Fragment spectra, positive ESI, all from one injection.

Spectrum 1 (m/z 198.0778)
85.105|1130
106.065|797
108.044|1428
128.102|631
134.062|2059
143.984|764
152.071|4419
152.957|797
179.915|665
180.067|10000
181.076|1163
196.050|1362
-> Tentative composition C9H12NO4+. This ion alone may not settle the call. Confidence 0.76. RT = 2.5 min.
Assigned peaks: 106.065 C7H8N+ loss of C2H4O4; 108.044 C6H6NO+ loss of C3H6O3; 152.071 C8H10NO2+ loss of CH2O2; 180.067 C9H10NO3+ loss of H2O

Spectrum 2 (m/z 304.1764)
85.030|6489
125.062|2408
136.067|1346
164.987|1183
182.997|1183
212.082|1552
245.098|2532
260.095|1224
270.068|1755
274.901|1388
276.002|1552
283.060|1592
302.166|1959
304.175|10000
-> Tentative composition C14H26NO6+. Much of the strong signal is not assigned to this ion. RT = 2.5 min

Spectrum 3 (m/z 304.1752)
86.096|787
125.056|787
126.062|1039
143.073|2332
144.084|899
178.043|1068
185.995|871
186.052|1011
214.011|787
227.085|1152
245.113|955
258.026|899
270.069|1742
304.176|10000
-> Tentative composition C14H26NO6+. This scan alone may not settle the call. RT = 2.5 min

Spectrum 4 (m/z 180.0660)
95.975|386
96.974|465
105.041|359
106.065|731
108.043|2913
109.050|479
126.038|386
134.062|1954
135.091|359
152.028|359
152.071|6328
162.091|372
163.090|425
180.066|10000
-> Composition C9H10NO3+; not identified further. This scan alone may not settle the call. Confidence 0.98. RT = 2.5 min.
Assigned peaks: 106.065 C7H8N+ loss of C2H2O3; 152.071 C8H10NO2+ loss of CO; 180.066 C9H10NO3+ (precursor)

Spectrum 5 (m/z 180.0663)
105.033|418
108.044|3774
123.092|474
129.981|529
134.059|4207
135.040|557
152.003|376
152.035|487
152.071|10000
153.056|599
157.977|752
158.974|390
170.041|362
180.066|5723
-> Ion C9H10NO3+, likely [M+H]+ of C9H9NO3; structure open. Confidence 0.86. RT = 2.6 min.
Assigned peaks: 105.033 C7H5O+ loss of C2H5NO2; 108.044 C6H6NO+ loss of C3H4O2; 134.059 C8H8NO+ loss of CH2O2; 152.035 C7H6NO3+ loss of C2H4; 152.071 C8H10NO2+ loss of CO; 180.066 C9H10NO3+ (precursor)

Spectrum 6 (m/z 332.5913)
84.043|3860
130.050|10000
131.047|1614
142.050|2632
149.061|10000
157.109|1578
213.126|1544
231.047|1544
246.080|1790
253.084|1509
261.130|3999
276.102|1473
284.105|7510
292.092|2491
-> Small ions: 130.050 C5H8NO3+. RT = 2.6 min

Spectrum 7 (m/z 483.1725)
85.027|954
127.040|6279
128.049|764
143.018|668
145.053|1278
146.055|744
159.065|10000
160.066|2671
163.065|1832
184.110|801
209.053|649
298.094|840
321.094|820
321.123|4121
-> Ion C19H31O14+, likely [M+H]+ of C19H30O14; structure open. This scan alone may not settle the call. Confidence 0.82. RT = 2.6 min.
Assigned peaks: 127.040 C6H7O3+; 143.018 C2H7O7+; 159.065 C7H11O4+

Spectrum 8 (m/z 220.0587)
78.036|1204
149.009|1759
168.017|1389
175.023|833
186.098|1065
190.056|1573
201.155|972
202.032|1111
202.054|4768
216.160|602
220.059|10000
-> Tentative composition C9H11NNaO4+. This scan alone may not settle the call. RT = 2.6 min

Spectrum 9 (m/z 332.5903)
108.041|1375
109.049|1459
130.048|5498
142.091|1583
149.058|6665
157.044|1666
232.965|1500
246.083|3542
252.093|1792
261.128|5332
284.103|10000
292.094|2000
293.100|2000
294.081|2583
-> Not annotated. RT = 2.6 min

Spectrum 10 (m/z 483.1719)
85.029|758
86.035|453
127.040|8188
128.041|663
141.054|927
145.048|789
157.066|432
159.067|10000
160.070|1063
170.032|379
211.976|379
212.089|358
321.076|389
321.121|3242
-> Ion C19H31O14+, likely [M+H]+ of C19H30O14; structure open. Confidence 0.85. RT = 2.6 min.
Assigned peaks: 85.029 C4H5O2+; 127.040 C6H7O3+; 141.054 C7H9O3+; 157.066 C11H9O+; 159.067 C7H11O4+; 321.121 C13H21O9+

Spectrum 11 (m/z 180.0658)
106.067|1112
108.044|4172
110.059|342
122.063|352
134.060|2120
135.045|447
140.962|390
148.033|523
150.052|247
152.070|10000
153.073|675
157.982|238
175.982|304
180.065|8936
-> Ion C9H10NO3+, likely [M+H]+ of C9H9NO3; structure open. This scan alone may not settle the call. Confidence 0.84. RT = 2.6 min.
Assigned peaks: 108.044 C6H6NO+ loss of C3H4O2; 134.060 C8H8NO+ loss of CH2O2; 135.045 C8H7O2+ loss of CH3NO; 152.070 C8H10NO2+ loss of CO; 180.065 C9H10NO3+ (precursor)

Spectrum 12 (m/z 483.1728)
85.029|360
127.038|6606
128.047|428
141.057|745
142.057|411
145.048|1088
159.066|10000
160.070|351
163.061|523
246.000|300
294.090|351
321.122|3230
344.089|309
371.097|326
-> Ion C19H31O14+, likely [M+H]+ of C19H30O14; structure open. Confidence 0.85. RT = 2.6 min.
Assigned peaks: 127.038 C6H7O3+; 159.066 C7H11O4+; 163.061 C6H11O5+

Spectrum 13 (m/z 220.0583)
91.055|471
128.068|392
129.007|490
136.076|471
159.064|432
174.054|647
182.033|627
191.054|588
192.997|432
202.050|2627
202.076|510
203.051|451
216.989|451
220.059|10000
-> Tentative composition C9H11NNaO4+. RT = 2.6 min

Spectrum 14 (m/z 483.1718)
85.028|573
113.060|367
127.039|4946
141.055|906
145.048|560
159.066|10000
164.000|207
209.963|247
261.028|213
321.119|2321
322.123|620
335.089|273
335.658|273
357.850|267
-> Ion C19H31O14+, likely [M+H]+ of C19H30O14; structure open. Confidence 0.85. RT = 2.6 min.
Assigned peaks: 85.028 C4H5O2+; 127.039 C6H7O3+; 141.055 C7H9O3+; 159.066 C7H11O4+; 321.119 C13H21O9+

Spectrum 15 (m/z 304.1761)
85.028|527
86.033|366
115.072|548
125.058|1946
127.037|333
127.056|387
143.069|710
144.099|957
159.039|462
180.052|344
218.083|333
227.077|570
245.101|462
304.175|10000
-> Tentative composition C14H26NO6+. RT = 2.6 min

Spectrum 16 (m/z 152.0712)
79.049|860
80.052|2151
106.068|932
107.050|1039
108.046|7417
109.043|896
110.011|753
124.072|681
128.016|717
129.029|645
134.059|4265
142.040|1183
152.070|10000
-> Composition C8H10NO2+; not identified further. This scan alone may not settle the call. RT = 2.7 min

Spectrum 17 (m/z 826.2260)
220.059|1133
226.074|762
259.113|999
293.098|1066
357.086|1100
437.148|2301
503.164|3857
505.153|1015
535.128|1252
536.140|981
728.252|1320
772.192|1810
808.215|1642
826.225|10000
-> Mass differences fit H2O to 808.215, 3 H2O to 772.192, H3PO4 to 728.252. RT = 2.7 min

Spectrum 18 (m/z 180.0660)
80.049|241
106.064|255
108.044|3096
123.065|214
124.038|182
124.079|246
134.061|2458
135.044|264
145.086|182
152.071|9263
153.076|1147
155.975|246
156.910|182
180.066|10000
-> Ion C9H10NO3+, likely [M+H]+ of C9H9NO3; structure open. Confidence 0.87. RT = 2.7 min.
Assigned peaks: 108.044 C6H6NO+ loss of C3H4O2; 134.061 C8H8NO+ loss of CH2O2; 152.071 C8H10NO2+ loss of CO; 180.066 C9H10NO3+ (precursor)

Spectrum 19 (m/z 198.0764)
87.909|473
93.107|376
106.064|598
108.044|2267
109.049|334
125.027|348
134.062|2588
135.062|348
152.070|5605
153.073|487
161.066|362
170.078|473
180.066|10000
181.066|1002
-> Tentative composition C9H12NO4+. This ion alone may not settle the call. Confidence 0.87. RT = 2.7 min.
Assigned peaks: 106.064 C7H8N+ loss of C2H4O4; 108.044 C6H6NO+ loss of C3H6O3; 152.070 C8H10NO2+ loss of CH2O2; 180.066 C9H10NO3+ loss of H2O

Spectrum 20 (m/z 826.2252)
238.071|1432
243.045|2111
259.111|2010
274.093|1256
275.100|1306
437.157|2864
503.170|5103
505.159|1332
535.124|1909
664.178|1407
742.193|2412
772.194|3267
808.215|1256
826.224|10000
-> Mass differences fit H2O to 808.215, 3 H2O to 772.194. RT = 2.7 min

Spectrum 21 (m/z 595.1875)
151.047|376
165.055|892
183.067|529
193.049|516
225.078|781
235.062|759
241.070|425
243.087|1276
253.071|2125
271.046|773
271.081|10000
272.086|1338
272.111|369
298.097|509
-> Tentative composition C24H35O17+. Confidence 0.69. RT = 2.7 min.
Assigned peaks: 165.055 C9H9O3+; 193.049 C10H9O4+; 225.078 C11H13O5+; 241.070 C11H13O6+; 243.087 C11H15O6+; 253.071 C12H13O6+; 271.046 C11H11O8+; 271.081 C12H15O7+

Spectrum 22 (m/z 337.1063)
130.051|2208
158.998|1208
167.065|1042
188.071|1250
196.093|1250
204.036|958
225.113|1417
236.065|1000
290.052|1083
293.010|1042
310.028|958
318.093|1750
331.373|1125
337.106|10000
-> Tentative composition C18H18NaO5+. This ion alone may not settle the call. Much of the strong signal is not assigned to this ion. RT = 2.8 min

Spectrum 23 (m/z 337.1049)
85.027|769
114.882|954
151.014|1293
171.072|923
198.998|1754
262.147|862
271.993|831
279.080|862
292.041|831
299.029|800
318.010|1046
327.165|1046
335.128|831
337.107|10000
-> Composition C18H18NaO5+; not identified further. This ion alone may not settle the call. RT = 2.8 min

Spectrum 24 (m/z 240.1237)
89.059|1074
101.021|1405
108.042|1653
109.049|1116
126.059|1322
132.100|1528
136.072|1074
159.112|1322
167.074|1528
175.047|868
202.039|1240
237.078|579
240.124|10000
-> Tentative composition C12H18NO4+. The call may need more than this one scan. RT = 3.0 min

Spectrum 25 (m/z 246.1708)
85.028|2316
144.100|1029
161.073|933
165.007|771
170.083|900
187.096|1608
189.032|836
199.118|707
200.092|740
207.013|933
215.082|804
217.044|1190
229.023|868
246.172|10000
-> Tentative composition C12H24NO4+. RT = 3.1 min

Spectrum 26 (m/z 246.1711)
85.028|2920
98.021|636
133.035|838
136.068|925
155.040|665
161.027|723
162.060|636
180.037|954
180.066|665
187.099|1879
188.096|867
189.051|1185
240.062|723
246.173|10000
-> Tentative composition C12H24NO4+. RT = 3.1 min

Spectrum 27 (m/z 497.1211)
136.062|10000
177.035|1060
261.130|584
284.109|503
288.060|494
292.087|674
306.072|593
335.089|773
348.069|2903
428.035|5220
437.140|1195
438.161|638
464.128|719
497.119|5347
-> Tentative composition C18H22N6O9P+. This scan alone may not settle the call. Confidence 0.64. RT = 3.1 min.
Assigned peaks: 136.062 C5H6N5+; 261.130 C8H17N6O4+; 497.119 C18H22N6O9P+ (precursor)
Chance of each structure for C18H21N6O9P [M+H]+: 26% 2-Amino-3-hydroxy-4-methylbenzoyl-AMP, Cc1ccc(C(=O)OP(=O)(O)OCC2OC(n3cnc4c(N)ncnc43)C(O)C2O)c(N)c1O; 4% Cc1ncc(COP(=O)(O)OC2C(CO)OC(n3cnc4c(N)ncnc43)C2O)c(C=O)c1O; 70% something else

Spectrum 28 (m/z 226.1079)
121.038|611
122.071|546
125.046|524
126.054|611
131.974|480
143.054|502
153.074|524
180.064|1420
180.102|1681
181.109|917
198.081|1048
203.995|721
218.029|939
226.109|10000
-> Ion C11H16NO4+, likely [M+H]+ of C11H15NO4; structure open. RT = 3.1 min

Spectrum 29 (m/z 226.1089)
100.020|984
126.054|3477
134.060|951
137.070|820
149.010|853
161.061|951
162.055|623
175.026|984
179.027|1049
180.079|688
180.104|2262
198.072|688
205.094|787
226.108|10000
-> Composition C11H16NO4+; not identified further. This scan alone may not settle the call. RT = 3.2 min

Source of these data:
Source: Mus musculus
Instrument: maXis
Preparation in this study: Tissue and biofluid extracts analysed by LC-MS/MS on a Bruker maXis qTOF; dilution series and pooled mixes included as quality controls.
Run details: treatment: saline, Streptococcus; material: liver
Project: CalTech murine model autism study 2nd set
